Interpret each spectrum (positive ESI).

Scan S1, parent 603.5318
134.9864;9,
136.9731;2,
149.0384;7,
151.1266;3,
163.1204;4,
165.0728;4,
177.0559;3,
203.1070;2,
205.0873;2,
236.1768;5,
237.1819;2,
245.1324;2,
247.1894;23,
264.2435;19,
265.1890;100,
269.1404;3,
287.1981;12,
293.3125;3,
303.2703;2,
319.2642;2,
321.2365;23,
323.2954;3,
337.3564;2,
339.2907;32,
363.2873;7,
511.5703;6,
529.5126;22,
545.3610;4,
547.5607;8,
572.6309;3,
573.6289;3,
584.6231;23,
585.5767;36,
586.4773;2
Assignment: Tentative composition C39H71O4+. Retention time: 61.8 min.

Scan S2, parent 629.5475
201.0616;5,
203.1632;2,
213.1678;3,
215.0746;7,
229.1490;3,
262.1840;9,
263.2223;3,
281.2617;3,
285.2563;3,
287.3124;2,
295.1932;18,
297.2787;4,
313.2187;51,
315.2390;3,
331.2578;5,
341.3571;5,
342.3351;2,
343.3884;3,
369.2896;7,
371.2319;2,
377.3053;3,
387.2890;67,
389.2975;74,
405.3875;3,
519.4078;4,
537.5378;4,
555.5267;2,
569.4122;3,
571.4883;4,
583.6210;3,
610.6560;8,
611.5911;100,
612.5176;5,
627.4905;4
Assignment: The ion is C41H73O4+. A better scan would help confirm this. Retention time: 62.1 min.

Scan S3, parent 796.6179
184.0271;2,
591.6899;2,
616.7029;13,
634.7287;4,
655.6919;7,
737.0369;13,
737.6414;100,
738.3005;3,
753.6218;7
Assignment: Tentative composition C44H88NNaO7P+. A better scan would help confirm this. Some main peaks are unassigned, so the spectrum may be mixed. Retention time: 62.0 min.

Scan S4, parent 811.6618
146.9818;22 C2H5NaO4P+,
184.0733;12,
207.9982;3,
606.6160;4 C40H80NO2+,
627.5274;3,
628.5999;78,
752.5926;100 C42H84NNaO6P+ loss of C3H9N,
811.6706;21 C45H93N2NaO6P+ (precursor)
Assignment: Likely the lipid SM 40:0;O2 (C45H93N2O6P, [M+Na]+). Retention time: 62.1 min.

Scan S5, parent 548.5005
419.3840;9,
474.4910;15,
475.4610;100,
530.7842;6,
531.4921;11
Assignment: The ion is C35H66NO3+. A better scan would help confirm this. Some main peaks are unassigned, so the spectrum may be mixed. Retention time: 62.3 min.

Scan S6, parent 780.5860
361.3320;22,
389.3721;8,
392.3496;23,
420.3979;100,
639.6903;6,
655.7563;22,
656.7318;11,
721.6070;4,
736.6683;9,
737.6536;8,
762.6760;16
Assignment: The ion is C45H83NO7P+. A better scan would help confirm this. Retention time: 61.7 min.

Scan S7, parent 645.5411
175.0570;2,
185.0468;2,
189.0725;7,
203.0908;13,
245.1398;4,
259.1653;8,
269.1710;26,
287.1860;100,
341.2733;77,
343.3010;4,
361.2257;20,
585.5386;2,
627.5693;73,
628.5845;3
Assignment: Tentative composition C41H73O5+. A better scan would help confirm this. Some main peaks are unassigned, so the spectrum may be mixed. Retention time: 62.0 min.

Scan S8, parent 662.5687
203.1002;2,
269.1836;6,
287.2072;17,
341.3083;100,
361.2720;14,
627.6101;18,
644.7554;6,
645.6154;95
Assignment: Tentative composition C41H76NO5+. Retention time: 61.8 min.

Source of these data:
Source: Homo sapiens
Acquired on: LTQ Orbitrap Velos
Study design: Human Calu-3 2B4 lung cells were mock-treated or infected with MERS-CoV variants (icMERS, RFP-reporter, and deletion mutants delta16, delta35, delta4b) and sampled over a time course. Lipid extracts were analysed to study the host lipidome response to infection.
Sample: treatment: MERS-CoV expressing RFP infection; time: 7 hours; material: Calu-3 2B4 cells; method: lipidomics, positive mode
Data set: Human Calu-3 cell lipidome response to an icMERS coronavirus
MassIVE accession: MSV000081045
